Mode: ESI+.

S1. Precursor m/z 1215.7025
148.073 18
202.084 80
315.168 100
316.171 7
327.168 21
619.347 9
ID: Ion formula probably C66H96N8NaO12+. tR 5.2 min.
Peak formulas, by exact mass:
  m/z 148.073 C7H11NNaO+
Structure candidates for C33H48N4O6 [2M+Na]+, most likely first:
  0.30 Stercobilinogen, CCC1C(=O)NC(Cc2[nH]c(Cc3[nH]c(CC4NC(=O)C(C)C4CC)c(C)c3CCC(=O)O)c(CCC(=O)O)c2C)C1C
  0.70 none of these

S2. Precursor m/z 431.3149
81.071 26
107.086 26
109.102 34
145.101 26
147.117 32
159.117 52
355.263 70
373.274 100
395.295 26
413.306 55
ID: Tentatively CC(CCC(=O)OCCCO)C1CCC2C3C(O)C(O)C4CC(O)CCC4(C)C3CCC12C or a related isomer (C27H46O6, [M+H-2H2O]+). tR 5.2 min.
Peak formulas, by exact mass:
  m/z 413.306 C27H41O3+ (loss of H2O)
  m/z 395.295 C27H39O2+ (loss of 2 H2O)
  m/z 373.274 C24H37O3+ (loss of C3H6O)
  m/z 355.263 C24H35O2+ (loss of C3H8O2)
  m/z 159.117 C12H15+
  m/z 147.117 C11H15+
  m/z 145.101 C11H13+
  m/z 109.102 C8H13+
  m/z 107.086 C8H11+
  m/z 81.071 C6H9+
Structure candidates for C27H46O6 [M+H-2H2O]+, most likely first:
  0.13 CC(CCC(=O)OCCCO)C1CCC2C3C(O)C(O)C4CC(O)CCC4(C)C3CCC12C
  0.87 none of these

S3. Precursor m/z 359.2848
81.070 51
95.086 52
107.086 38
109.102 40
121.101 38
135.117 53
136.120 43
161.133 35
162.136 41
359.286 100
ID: Small ions: 135.117 C10H15+, 121.101 C9H13+, 109.102 C8H13+, 107.086 C8H11+, 95.086 C7H11+, 81.070 C6H9+. No formula scored well. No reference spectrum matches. tR 5.2 min.

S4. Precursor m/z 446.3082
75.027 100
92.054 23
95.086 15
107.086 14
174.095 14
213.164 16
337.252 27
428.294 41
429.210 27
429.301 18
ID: Tentatively CSCCNC(=O)CCC(C)C1CCC2C3C(O)CC4CC(O)CCC4(C)C3CC(O)C12C (C27H47NO4S, [M+H-2H2O]+). tR 5.1 min.
Peak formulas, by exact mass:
  m/z 337.252 C24H33O+
  m/z 213.164 C16H21+
  m/z 174.095 C8H16NOS+
  m/z 107.086 C8H11+
  m/z 95.086 C7H11+
  m/z 92.054 C3H10NS+
  m/z 75.027 C3H7S+
Structure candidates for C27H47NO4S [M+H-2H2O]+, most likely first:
  0.65 CSCCNC(=O)CCC(C)C1CCC2C3C(O)CC4CC(O)CCC4(C)C3CC(O)C12C
  0.35 none of these

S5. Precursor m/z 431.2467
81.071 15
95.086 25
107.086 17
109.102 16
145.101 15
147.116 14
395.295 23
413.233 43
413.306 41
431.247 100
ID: Small ions: 145.101 C11H13+, 109.102 C8H13+, 107.086 C8H11+, 95.086 C7H11+, 81.071 C6H9+. No formula scored well. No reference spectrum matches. tR 5.2 min.

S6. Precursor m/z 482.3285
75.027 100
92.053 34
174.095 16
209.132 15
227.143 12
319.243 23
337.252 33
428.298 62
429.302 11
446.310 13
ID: Tentatively CSCCNC(=O)CCC(C)C1CCC2C3C(O)CC4CC(O)CCC4(C)C3CC(O)C12C or a related isomer (C27H47NO4S, [M+H]+). tR 5.1 min.
Peak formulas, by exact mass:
  m/z 446.310 C27H44NO2S+ (loss of 2 H2O)
  m/z 428.298 C27H42NOS+ (loss of 3 H2O)
  m/z 319.243 C24H31+
  m/z 227.143 C16H19O+
  m/z 209.132 C16H17+
  m/z 174.095 C8H16NOS+
  m/z 92.053 C3H10NS+
  m/z 75.027 C3H7S+
Structure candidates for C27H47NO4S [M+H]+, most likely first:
  0.27 CSCCNC(=O)CCC(C)C1CCC2C3C(O)CC4CC(O)CCC4(C)C3CC(O)C12C
  0.14 CSCCNC(=O)CCC(C)C1CCC2C3C(O)C(O)C4CC(O)CCC4(C)C3CCC12C
  0.03 CSCCNC(=O)CCC(C)C1C(O)CC2C3C(O)CC4CC(O)CCC4(C)C3CCC21C (in silico)
  0.56 none of these

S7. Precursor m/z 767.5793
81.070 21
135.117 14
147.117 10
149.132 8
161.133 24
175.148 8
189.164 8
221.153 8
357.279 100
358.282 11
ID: Tentatively CC(CCC(=O)OC1CCC2(C)C(CCC3C2CC(O)C2(C)C(C(C)CCC(=O)O)CCC32)C1)C1CCC2C3CCC4CC(O)CCC4(C)C3CC(O)C12C or a related isomer (C48H78O7, [M+H]+). tR 5.1 min.
Peak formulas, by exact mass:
  m/z 357.279 C24H37O2+
  m/z 221.153 C14H21O2+
  m/z 189.164 C14H21+
  m/z 175.148 C13H19+
  m/z 161.133 C12H17+
  m/z 149.132 C11H17+
  m/z 147.117 C11H15+
  m/z 135.117 C10H15+
  m/z 81.070 C6H9+

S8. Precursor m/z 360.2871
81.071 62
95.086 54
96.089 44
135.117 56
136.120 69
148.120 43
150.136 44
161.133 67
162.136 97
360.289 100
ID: Small ions: 135.117 C10H15+, 95.086 C7H11+, 81.071 C6H9+. No formula scored well. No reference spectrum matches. tR 5.2 min.

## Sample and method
Organism or sample type: Rattus norvegicus
Instrument: Q Exactive
Preparation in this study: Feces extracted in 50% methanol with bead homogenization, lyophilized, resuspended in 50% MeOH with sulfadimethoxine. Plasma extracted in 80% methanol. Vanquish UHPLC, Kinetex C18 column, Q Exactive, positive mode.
Extract: methanol-water methanol-water (1:1)
Material: feces
Time: time point 4
Strain: Sprague Dawley
Latitude and longitude as deposited: 42.06 N, 87.67 W
Sleep: sleep deprivation
Method: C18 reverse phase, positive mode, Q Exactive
Treatment: prebiotic diet (GOS and polydextrose)
Data set: ONR Primary - Stool and Plasma
Keywords: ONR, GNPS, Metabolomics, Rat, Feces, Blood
